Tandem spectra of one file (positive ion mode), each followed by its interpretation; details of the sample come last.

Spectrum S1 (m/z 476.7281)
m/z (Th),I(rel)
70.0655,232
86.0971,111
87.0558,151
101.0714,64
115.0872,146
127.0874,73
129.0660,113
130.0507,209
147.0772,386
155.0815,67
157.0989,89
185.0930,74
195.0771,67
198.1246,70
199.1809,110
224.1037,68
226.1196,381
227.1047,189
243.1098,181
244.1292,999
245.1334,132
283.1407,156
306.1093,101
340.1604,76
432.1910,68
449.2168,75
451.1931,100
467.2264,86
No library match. No formula scored well. Small ions: 147.0772 C5H11N2O3+, 130.0507 C5H8NO3+, 129.0660 C5H9N2O2+, 127.0874 C6H11N2O+, 115.0872 C5H11N2O+, 101.0714 C4H9N2O+, 87.0558 C3H7N2O+, 86.0971 C5H12N+, 70.0655 C4H8N+. Commonly read as 70.0655 (proline immonium), though other structures fit. It comes off at 2.4 min.

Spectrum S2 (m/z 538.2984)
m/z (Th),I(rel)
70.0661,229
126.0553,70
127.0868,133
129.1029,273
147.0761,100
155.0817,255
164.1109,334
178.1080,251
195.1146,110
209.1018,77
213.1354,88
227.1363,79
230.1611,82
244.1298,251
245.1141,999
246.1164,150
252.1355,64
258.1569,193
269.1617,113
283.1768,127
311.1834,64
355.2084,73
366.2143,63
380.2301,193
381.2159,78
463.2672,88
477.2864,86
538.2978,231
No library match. No formula scored well. Small ions: 129.1029 C6H13N2O+, 70.0661 C4H8N+. Commonly read as 70.0661 (proline immonium), though other structures fit. It comes off at 2.4 min.

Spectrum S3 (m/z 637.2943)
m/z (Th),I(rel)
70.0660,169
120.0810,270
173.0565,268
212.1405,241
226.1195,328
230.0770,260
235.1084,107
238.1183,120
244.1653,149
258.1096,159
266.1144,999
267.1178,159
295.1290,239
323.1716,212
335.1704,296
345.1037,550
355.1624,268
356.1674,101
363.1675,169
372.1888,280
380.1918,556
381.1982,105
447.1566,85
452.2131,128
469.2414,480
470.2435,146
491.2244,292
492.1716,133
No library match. No formula scored well. Small ions: 173.0565 C6H9N2O4+, 120.0810 C8H10N+, 70.0660 C4H8N+. Commonly read as 120.0810 (phenylalanine immonium), 70.0660 (proline immonium), though other structures fit. It comes off at 2.4 min.

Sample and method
Organism or sample type: Homo sapiens
Instrument: maXis
This injection: extract: methanol; time: time point 3; material: saliva
Data set: SEED - Saliva Metabolomics
Tags: SEED, Saliva
